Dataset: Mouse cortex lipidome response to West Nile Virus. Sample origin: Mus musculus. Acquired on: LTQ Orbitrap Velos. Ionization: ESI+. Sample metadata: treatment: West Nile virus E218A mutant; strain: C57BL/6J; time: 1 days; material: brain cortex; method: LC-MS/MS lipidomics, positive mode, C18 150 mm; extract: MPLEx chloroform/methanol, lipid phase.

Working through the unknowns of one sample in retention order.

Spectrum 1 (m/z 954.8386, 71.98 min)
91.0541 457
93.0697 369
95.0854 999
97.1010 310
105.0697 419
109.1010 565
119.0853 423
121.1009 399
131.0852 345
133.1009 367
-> Tentative composition C61H110NO6+. What was isolated is the M+2 isotope of that ion.

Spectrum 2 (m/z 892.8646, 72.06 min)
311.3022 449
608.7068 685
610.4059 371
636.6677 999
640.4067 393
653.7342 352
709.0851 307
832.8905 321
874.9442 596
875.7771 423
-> Tentative composition C57H114NO5+. A better scan would help confirm this.

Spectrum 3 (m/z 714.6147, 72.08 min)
450.5018 999 C31H64N+
-> Tentative composition C49H80NO2+. A better scan would help confirm this.

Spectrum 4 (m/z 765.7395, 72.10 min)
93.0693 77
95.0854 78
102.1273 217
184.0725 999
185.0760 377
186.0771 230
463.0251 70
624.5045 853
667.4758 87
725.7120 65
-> Small ions: 102.1273 C6H16N+, 95.0854 C7H11+, 93.0693 C7H9+.

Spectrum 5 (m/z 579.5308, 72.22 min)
95.0854 999 C7H11+
96.0887 44
97.1011 328 C7H13+
109.1010 667 C8H13+
111.1167 133 C8H15+
123.1166 332 C9H15+
137.1322 116 C10H17+
239.2365 53 C16H31O+
579.5333 120 C37H71O4+ (precursor)
-> Tentative composition C37H71O4+.

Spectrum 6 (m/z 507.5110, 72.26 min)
95.0853 167 C7H11+
97.1009 147 C7H13+
109.1009 136 C8H13+
111.1166 99 C8H15+
123.1164 87 C9H15+
135.1163 45 C10H15+
137.1321 57 C10H17+
149.1322 41 C11H17+
453.4654 431 C30H61O2+ (loss of C4H6)
507.5119 999 C34H67O2+ (precursor)
-> Tentative composition C34H67O2+.

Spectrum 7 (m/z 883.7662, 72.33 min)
95.0853 974 C7H11+
97.1009 437 C7H13+
109.1009 661 C8H13+
111.1165 262 C8H15+
123.1165 391 C9H15+
577.5169 999
579.5333 975
599.5012 524 C37H68NaO4+
605.5502 750 C39H73O4+
627.5320 298 C39H72NaO4+
-> C55H104NaO6+; most likely C55H104O6 as [M+Na]+. No structure assigned. Likely class: Glycerolipids. A better scan would help confirm this.

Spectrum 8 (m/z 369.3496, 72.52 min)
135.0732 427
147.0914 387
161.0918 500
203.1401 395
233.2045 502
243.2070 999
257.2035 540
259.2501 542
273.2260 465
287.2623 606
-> Tentative composition C27H45+. A better scan would help confirm this. Much of the strong signal is not assigned to this ion.
